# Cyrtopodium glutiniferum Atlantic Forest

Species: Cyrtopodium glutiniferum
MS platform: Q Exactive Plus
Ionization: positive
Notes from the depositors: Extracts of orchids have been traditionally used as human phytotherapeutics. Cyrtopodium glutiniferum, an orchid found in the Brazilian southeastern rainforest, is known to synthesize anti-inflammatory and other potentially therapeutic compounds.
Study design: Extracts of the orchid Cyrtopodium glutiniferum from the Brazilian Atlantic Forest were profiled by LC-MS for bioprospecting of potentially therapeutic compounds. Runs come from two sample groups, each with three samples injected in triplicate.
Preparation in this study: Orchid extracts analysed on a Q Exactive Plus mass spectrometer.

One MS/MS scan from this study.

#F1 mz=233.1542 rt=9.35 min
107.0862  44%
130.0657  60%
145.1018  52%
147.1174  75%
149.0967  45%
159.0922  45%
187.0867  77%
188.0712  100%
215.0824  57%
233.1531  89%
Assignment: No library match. No formula scored well. Low-mass fragments fit 149.0967 C10H13O+, 147.1174 C11H15+, 145.1018 C11H13+.
